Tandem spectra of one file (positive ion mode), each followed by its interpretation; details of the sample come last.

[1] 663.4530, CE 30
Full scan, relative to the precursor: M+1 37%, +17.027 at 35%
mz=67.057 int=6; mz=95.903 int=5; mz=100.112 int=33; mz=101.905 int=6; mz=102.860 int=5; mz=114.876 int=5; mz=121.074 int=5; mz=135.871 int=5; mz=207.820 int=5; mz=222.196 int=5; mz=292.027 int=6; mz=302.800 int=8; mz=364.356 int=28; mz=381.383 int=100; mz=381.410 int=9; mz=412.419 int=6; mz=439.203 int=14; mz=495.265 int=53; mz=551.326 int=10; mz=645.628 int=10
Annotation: Ion C42H64O4P+, likely [M+H]+ of C42H63O4P; structure open. RT = 1467 s

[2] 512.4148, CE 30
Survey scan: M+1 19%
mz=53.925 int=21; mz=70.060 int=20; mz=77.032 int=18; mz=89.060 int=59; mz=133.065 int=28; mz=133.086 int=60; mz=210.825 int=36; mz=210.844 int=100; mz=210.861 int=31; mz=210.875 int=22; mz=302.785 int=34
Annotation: Ion formula probably C26H58NO8+. Much of the strong signal is not assigned to this ion. RT = 1459 s

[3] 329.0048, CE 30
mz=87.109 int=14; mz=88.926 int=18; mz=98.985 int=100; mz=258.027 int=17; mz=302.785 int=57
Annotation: Likely inorganic or metal-containing ion. RT = 1465 s

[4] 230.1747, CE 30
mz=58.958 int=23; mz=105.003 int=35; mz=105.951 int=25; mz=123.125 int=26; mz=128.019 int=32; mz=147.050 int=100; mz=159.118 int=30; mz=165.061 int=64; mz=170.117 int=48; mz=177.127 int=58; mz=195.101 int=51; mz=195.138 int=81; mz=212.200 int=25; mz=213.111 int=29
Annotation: Ion formula probably C12H24NO3+. Much of the strong signal is not assigned to this ion. The spectrum may be mixed. RT = 1466 s

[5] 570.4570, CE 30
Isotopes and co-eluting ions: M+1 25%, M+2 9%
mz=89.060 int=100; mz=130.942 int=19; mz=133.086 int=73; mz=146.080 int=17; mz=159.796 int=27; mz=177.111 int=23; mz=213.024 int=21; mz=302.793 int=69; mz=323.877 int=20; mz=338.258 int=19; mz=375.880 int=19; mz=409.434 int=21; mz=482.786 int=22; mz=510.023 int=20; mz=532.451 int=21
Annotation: Ion formula probably C29H64NO9+. The call may need more than this one scan. RT = 1466 s

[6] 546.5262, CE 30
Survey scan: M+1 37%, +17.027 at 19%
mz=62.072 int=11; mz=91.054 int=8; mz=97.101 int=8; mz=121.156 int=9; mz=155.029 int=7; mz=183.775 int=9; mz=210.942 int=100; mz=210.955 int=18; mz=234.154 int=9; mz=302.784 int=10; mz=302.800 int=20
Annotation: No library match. Formula: undetermined. RT = 1465 s

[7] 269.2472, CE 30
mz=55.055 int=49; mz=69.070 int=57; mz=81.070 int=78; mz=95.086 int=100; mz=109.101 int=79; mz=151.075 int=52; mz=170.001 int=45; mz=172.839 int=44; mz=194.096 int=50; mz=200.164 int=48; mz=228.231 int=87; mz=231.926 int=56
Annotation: Ion formula C17H33O2+; adduct and structure open. The spectrum may be mixed. RT = 1463 s

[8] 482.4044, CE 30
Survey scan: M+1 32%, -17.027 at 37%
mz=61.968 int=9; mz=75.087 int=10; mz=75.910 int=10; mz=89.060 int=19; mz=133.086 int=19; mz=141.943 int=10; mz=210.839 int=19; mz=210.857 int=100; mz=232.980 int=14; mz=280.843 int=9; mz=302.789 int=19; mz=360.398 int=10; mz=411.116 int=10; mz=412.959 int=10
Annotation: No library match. Formula: undetermined. RT = 1459 s

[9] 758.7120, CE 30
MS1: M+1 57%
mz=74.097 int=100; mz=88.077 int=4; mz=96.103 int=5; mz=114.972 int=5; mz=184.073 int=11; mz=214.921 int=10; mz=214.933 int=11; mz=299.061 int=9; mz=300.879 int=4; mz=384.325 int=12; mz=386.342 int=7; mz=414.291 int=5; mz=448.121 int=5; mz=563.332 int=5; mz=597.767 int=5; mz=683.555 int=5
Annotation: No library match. Tentative formulas, best first: C48H92N3O3+ (37% of fragment height). RT = 1466 s

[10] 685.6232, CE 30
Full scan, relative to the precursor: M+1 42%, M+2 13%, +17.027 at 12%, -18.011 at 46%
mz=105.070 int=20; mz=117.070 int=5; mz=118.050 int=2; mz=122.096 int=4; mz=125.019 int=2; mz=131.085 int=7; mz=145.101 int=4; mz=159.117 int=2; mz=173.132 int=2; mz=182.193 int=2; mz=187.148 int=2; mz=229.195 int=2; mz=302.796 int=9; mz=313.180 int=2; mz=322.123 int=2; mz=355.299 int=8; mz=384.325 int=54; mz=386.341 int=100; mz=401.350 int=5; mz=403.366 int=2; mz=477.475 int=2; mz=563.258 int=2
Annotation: Ion formula probably C44H81N2O3+. RT = 1460 s

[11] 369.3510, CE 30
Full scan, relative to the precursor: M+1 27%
mz=71.086 int=11 = C5H11+; mz=81.070 int=19 = C6H9+; mz=95.086 int=24 = C7H11+; mz=97.101 int=14 = C7H13+; mz=107.086 int=11 = C8H11+; mz=109.101 int=31 = C8H13+; mz=121.101 int=16 = C9H13+; mz=123.117 int=12 = C9H15+; mz=133.101 int=13 = C10H13+; mz=135.117 int=28 = C10H15+; mz=147.117 int=51 = C11H15+; mz=149.132 int=15 = C11H17+; mz=161.132 int=41 = C12H17+; mz=175.148 int=19 = C13H19+; mz=201.164 int=12 = C15H21+; mz=203.179 int=11 = C15H23+; mz=215.179 int=22 = C16H23+; mz=243.210 int=13; mz=257.225 int=9; mz=259.242 int=11 = C19H31+; mz=302.796 int=18; mz=369.351 int=100 = C27H45+ (precursor)
Annotation: Tentatively Cholesterol, CC(C)CCCC(C)C1CCC2C3CC=C4CC(O)CCC4(C)C3CCC12C or a related isomer (C27H46O, [M+H-H2O]+). Likely class: Steroids and steroid derivatives. RT = 1460 s.
Candidates for C27H46O [M+H-H2O]+, with the chance of each: Cholesterol, CC(C)CCCC(C)C1CCC2C3CC=C4CC(O)CCC4(C)C3CCC12C (0.30); not listed (0.70)

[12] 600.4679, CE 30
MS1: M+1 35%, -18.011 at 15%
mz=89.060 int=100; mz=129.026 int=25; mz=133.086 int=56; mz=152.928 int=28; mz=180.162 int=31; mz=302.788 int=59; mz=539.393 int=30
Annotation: Tentatively Polidocanol, CCCCCCCCCCCCOCCOCCOCCOCCOCCOCCOCCOCCOCCO or a related isomer (C30H62O10, [M+NH4]+). RT = 1464 s

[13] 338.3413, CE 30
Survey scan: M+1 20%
mz=55.051 int=30; mz=57.070 int=56 = C4H9+; mz=69.070 int=61 = C5H9+; mz=71.086 int=54 = C5H11+; mz=81.070 int=48 = C6H9+; mz=83.086 int=75 = C6H11+; mz=85.102 int=38 = C6H13+; mz=97.101 int=71 = C7H13+; mz=109.101 int=39 = C8H13+; mz=111.080 int=46 = C7H11O+; mz=111.117 int=40 = C8H15+; mz=114.091 int=73 = C6H12NO+; mz=121.101 int=41 = C9H13+; mz=123.117 int=33 = C9H15+; mz=135.116 int=67 = C10H15+; mz=170.949 int=30; mz=232.805 int=31; mz=242.765 int=30; mz=264.815 int=35; mz=302.786 int=100; mz=303.304 int=35 = C22H39+ loss of H2O + NH3; mz=338.341 int=57 = C22H44NO+ (precursor)
Annotation: Ion formula C22H44NO+; adduct and structure open. RT = 1465 s

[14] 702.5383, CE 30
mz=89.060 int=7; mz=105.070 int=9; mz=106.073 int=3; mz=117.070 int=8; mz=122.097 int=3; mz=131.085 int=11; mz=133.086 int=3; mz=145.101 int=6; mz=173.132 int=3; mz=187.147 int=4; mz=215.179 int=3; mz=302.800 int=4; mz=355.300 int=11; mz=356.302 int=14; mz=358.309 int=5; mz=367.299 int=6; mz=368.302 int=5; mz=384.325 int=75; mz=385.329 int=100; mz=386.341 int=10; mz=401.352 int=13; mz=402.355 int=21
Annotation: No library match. Formula: undetermined. The spectrum may be mixed. RT = 1461 s

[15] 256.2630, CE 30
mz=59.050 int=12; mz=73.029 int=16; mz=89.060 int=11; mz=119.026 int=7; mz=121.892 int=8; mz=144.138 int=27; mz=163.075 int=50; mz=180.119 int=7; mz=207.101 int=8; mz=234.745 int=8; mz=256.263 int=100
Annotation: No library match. Formula: undetermined. The spectrum may be mixed. RT = 1467 s

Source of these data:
Instrument: Thermo Q Exactive HF-X Orbitrap
Run details: run type: pooled QC; method: data-dependent MS2, positive mode; material: Hep3B Cells; chromatography: Reversed phase; Thermo Accucore C30 (150 x 2.1mm,2.6um)
Data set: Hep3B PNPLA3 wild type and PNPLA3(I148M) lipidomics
